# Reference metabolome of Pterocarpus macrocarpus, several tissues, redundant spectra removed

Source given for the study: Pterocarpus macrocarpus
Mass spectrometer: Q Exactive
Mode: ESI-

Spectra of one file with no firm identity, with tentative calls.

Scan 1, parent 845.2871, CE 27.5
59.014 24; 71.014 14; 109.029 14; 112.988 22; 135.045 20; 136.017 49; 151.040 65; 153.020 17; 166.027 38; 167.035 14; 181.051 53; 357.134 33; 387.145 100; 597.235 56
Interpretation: By mass alone: 151.040 C8H7O3-, 109.029 C6H5O2-, 71.014 C3H3O2-, 59.014 C2H3O2-. No confident formula. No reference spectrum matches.

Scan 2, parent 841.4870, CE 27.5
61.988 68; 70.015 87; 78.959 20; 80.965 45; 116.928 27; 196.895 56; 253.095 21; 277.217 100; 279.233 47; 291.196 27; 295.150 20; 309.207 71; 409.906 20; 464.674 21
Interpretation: Tentative composition C44H74O13P-.

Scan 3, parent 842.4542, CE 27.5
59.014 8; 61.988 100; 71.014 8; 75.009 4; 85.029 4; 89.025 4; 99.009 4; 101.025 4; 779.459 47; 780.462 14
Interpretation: By mass alone: 71.014 C3H3O2-, 59.014 C2H3O2-. No confident formula. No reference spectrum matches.

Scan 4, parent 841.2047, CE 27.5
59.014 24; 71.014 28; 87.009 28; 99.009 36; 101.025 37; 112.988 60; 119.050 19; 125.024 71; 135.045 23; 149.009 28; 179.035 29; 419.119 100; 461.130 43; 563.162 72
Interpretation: C36H41O23-; most likely C36H42O23 as [M-H]-. No structure assigned. (p = 0.85).
Peak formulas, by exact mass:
  m/z 59.014 C2H3O2-
  m/z 71.014 C3H3O2-
  m/z 87.009 C3H3O3-
  m/z 99.009 C4H3O3-
  m/z 101.025 C4H5O3-
  m/z 112.988 C4HO4-
  m/z 119.050 C8H7O-
  m/z 125.024 C6H5O3-
  m/z 135.045 C8H7O2-
  m/z 149.009 C4H5O6-
  m/z 179.035 C9H7O4-
  m/z 563.162 C23H31O16-

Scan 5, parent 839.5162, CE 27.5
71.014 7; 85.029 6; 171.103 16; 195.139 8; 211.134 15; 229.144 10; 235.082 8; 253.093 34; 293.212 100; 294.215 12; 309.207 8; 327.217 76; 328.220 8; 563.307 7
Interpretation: By mass alone: 171.103 C9H15O3-, 85.029 C4H5O2-, 71.014 C3H3O2-. No confident formula. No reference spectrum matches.

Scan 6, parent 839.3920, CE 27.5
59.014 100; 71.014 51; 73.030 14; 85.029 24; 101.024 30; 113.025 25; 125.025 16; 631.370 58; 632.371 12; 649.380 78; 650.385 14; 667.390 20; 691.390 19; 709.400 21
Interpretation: Tentative composition C38H63O20-. (p = 0.73).
Peak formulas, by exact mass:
  m/z 59.014 C2H3O2-
  m/z 71.014 C3H3O2-
  m/z 73.030 C3H5O2-
  m/z 85.029 C4H5O2-
  m/z 101.024 C4H5O3-
  m/z 113.025 C5H5O3-
  m/z 125.025 C6H5O3-
  m/z 631.370 C32H55O12-

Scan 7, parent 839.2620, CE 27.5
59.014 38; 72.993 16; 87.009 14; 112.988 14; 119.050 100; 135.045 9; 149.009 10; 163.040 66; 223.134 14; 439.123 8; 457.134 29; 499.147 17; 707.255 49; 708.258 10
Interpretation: Tentative composition C38H47O21-. (p = 0.63).
Peak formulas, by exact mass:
  m/z 59.014 C2H3O2-
  m/z 72.993 C2HO3-
  m/z 87.009 C3H3O3-
  m/z 112.988 C4HO4-
  m/z 119.050 C8H7O-
  m/z 135.045 C8H7O2-
  m/z 149.009 C4H5O6-
  m/z 163.040 C9H7O3-
  m/z 223.134 C13H19O3-
  m/z 499.147 C22H27O13-

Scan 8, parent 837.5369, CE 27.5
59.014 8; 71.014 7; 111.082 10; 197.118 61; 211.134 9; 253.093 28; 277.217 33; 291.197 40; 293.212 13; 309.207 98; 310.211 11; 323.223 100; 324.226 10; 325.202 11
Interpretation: By mass alone: 111.082 C7H11O-, 71.014 C3H3O2-, 59.014 C2H3O2-. No confident formula. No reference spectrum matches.

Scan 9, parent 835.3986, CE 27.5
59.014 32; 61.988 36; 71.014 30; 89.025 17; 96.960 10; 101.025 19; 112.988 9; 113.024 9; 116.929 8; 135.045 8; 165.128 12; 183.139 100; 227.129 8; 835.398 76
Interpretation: Tentative composition C39H63O19-. (p = 0.86).
Peak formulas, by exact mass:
  m/z 59.014 C2H3O2-
  m/z 71.014 C3H3O2-
  m/z 89.025 C3H5O3-
  m/z 101.025 C4H5O3-
  m/z 112.988 C4HO4-
  m/z 113.024 C5H5O3-
  m/z 135.045 C8H7O2-
  m/z 165.128 C11H17O-
  m/z 183.139 C11H19O2-
  m/z 227.129 C12H19O4-
  m/z 835.398 C39H63O19- (precursor)

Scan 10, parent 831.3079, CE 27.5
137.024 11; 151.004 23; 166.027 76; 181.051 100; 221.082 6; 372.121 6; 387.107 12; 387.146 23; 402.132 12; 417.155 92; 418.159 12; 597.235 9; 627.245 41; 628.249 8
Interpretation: C41H51O18-; most likely C41H52O18 as [M-H]-. No structure assigned. (p = 0.83).
Peak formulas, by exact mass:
  m/z 137.024 C7H5O3-
  m/z 166.027 C8H6O4-•
  m/z 181.051 C9H9O4-
  m/z 221.082 C12H13O4-
  m/z 387.146 C21H23O7-
  m/z 417.155 C22H25O8-
  m/z 597.235 C32H37O11-
  m/z 627.245 C33H39O12-

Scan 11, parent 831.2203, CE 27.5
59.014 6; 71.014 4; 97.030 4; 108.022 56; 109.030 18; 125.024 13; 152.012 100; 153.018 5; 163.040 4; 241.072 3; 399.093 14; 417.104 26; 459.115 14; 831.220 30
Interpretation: Tentative composition C35H43O23-. (p = 0.81).
Peak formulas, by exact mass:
  m/z 59.014 C2H3O2-
  m/z 108.022 C6H4O2-•
  m/z 109.030 C6H5O2-
  m/z 125.024 C6H5O3-
  m/z 152.012 C7H4O4-•
  m/z 459.115 C19H23O13-
  m/z 831.220 C35H43O23- (precursor)

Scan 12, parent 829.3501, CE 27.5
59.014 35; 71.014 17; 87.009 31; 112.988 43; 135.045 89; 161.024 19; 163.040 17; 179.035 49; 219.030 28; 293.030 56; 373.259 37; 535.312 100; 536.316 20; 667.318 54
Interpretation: C39H57O19-; most likely C39H58O19 as [M-H]-. No structure assigned. (p = 0.87).
Peak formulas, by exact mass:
  m/z 59.014 C2H3O2-
  m/z 71.014 C3H3O2-
  m/z 87.009 C3H3O3-
  m/z 112.988 C4HO4-
  m/z 135.045 C8H7O2-
  m/z 161.024 C9H5O3-
  m/z 163.040 C9H7O3-
  m/z 179.035 C9H7O4-
  m/z 219.030 C11H7O5-
  m/z 293.030 C13H9O8-
  m/z 535.312 C26H47O11-

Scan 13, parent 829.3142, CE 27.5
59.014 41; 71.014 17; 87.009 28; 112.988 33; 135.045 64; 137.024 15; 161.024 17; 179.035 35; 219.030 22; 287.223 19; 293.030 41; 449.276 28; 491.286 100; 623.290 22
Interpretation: Tentative composition C38H53O20-. (p = 0.87).
Peak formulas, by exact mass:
  m/z 59.014 C2H3O2-
  m/z 71.014 C3H3O2-
  m/z 87.009 C3H3O3-
  m/z 112.988 C4HO4-
  m/z 135.045 C8H7O2-
  m/z 137.024 C7H5O3-
  m/z 161.024 C9H5O3-
  m/z 179.035 C9H7O4-
  m/z 219.030 C11H7O5-
  m/z 287.223 C16H31O4-
  m/z 293.030 C13H9O8-
  m/z 449.276 C22H41O9-

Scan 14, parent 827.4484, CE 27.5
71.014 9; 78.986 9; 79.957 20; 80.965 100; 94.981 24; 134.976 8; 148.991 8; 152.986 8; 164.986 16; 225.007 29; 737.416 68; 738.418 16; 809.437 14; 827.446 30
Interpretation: By mass alone: 71.014 C3H3O2-. No confident formula. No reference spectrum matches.

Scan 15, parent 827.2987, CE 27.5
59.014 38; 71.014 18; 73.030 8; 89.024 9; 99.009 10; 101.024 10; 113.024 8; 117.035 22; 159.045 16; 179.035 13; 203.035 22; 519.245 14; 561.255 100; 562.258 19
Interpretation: Tentative composition C38H51O20-. (p = 0.57).
Peak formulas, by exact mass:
  m/z 59.014 C2H3O2-
  m/z 71.014 C3H3O2-
  m/z 73.030 C3H5O2-
  m/z 89.024 C3H5O3-
  m/z 99.009 C4H3O3-
  m/z 101.024 C4H5O3-
  m/z 113.024 C5H5O3-
  m/z 117.035 C8H5O-
  m/z 159.045 C10H7O2-
  m/z 179.035 C9H7O4-
  m/z 203.035 C11H7O4-
  m/z 519.245 C24H39O12-

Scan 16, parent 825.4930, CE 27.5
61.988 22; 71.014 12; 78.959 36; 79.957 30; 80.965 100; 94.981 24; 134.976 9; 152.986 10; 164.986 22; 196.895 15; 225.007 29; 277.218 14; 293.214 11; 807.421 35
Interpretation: Tentative composition C44H74O12P-. Some main peaks are unassigned, so the spectrum may be mixed.

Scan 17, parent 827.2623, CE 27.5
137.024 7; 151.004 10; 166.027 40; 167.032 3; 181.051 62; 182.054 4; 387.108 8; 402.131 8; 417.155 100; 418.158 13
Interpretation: C37H47O21-; most likely C37H48O21 as [M-H]-. No structure assigned.

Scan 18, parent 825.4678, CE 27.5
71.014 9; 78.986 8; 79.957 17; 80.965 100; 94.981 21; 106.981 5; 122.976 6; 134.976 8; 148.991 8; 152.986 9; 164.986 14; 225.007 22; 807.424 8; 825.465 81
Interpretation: Tentative composition C40H73O15S-. (p = 0.56).
Peak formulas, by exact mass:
  m/z 71.014 C3H3O2-
  m/z 78.986 CH3O2S-
  m/z 80.965 HO3S-
  m/z 94.981 CH3O3S-
  m/z 106.981 C2H3O3S-
  m/z 122.976 C2H3O4S-
  m/z 134.976 C3H3O4S-
  m/z 148.991 C4H5O4S-
  m/z 152.986 C3H5O5S-
  m/z 164.986 C4H5O5S-
  m/z 225.007 C6H9O7S-
  m/z 825.465 C40H73O15S- (precursor)

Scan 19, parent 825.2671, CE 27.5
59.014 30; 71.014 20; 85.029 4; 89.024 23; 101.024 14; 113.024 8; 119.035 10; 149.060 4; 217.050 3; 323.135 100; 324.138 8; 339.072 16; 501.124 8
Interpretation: Tentative composition C34H49O23-. (p = 0.63).
Peak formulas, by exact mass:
  m/z 59.014 C2H3O2-
  m/z 71.014 C3H3O2-
  m/z 89.024 C3H5O3-
  m/z 101.024 C4H5O3-
  m/z 113.024 C5H5O3-
  m/z 119.035 C4H7O4-
  m/z 339.072 C15H15O9-

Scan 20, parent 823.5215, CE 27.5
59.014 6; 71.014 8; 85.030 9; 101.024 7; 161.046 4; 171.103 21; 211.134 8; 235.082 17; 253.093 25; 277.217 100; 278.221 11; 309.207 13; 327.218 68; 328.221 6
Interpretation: By mass alone: 171.103 C9H15O3-, 101.024 C4H5O3-, 85.030 C4H5O2-, 71.014 C3H3O2-, 59.014 C2H3O2-. No confident formula. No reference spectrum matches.

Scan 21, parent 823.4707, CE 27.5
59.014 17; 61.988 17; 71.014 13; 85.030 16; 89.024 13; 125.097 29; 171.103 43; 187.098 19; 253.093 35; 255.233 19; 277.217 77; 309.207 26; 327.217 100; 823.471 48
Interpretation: Tentative composition C40H71O17-. (p = 0.56).
Peak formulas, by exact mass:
  m/z 59.014 C2H3O2-
  m/z 71.014 C3H3O2-
  m/z 85.030 C4H5O2-
  m/z 89.024 C3H5O3-
  m/z 125.097 C8H13O-
  m/z 171.103 C9H15O3-
  m/z 187.098 C9H15O4-
  m/z 253.093 C9H17O8-
  m/z 255.233 C16H31O2-
  m/z 277.217 C18H29O2-
  m/z 309.207 C18H29O4-
  m/z 823.471 C40H71O17- (precursor)

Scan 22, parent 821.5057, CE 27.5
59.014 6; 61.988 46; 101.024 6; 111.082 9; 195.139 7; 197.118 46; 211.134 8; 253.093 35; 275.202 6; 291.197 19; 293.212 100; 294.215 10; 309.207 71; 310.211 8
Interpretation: By mass alone: 111.082 C7H11O-, 101.024 C4H5O3-, 59.014 C2H3O2-. No confident formula. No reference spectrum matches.

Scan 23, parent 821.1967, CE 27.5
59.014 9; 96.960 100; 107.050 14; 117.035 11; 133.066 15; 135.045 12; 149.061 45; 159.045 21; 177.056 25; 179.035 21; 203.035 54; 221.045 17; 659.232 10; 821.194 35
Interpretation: By mass alone: 133.066 C9H9O-, 107.050 C7H7O-, 59.014 C2H3O2-. No confident formula. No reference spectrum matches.

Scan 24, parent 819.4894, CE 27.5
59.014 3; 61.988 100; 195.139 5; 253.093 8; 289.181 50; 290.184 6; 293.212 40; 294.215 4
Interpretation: Tentative composition C45H71O13-. Some main peaks are unassigned, so the spectrum may be mixed.

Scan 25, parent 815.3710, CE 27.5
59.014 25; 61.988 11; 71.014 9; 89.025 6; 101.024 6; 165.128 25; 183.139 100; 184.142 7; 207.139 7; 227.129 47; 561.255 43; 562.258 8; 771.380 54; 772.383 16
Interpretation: Tentative composition C39H59O18-. (p = 0.76).
Peak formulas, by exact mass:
  m/z 59.014 C2H3O2-
  m/z 71.014 C3H3O2-
  m/z 89.025 C3H5O3-
  m/z 101.024 C4H5O3-
  m/z 165.128 C11H17O-
  m/z 183.139 C11H19O2-
  m/z 207.139 C13H19O2-
  m/z 227.129 C12H19O4-

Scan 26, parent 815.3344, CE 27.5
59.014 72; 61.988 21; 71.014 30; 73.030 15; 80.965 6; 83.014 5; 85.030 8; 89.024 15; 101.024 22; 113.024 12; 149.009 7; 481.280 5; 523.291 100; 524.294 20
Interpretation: By mass alone: 113.024 C5H5O3-, 101.024 C4H5O3-, 89.024 C3H5O3-, 85.030 C4H5O2-, 83.014 C4H3O2-, 73.030 C3H5O2-, 71.014 C3H3O2-, 59.014 C2H3O2-. No confident formula. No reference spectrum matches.

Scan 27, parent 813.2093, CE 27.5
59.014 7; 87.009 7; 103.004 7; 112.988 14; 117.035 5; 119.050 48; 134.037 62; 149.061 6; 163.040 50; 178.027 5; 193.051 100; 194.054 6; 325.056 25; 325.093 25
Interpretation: Tentative composition C35H41O22-. (p = 0.69).
Peak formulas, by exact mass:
  m/z 59.014 C2H3O2-
  m/z 87.009 C3H3O3-
  m/z 103.004 C3H3O4-
  m/z 112.988 C4HO4-
  m/z 117.035 C8H5O-
  m/z 119.050 C8H7O-
  m/z 134.037 C8H6O2-•
  m/z 149.061 C9H9O2-
  m/z 163.040 C9H7O3-
  m/z 193.051 C10H9O4-
  m/z 325.093 C15H17O8-

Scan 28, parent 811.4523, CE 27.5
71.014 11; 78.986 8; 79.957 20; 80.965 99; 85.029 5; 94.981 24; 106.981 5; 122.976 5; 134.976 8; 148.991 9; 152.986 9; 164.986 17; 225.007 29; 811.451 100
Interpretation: Tentative composition C39H71O15S-. (p = 0.56).
Peak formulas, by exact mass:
  m/z 71.014 C3H3O2-
  m/z 78.986 CH3O2S-
  m/z 80.965 HO3S-
  m/z 85.029 C4H5O2-
  m/z 94.981 CH3O3S-
  m/z 106.981 C2H3O3S-
  m/z 122.976 C2H3O4S-
  m/z 134.976 C3H3O4S-
  m/z 148.991 C4H5O4S-
  m/z 152.986 C3H5O5S-
  m/z 164.986 C4H5O5S-
  m/z 225.007 C6H9O7S-
  m/z 811.451 C39H71O15S- (precursor)

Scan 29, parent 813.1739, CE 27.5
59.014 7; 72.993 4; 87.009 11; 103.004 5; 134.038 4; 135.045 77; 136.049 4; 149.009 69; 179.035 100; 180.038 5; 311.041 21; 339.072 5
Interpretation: By mass alone: 87.009 C3H3O3-, 59.014 C2H3O2-. No confident formula. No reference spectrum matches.
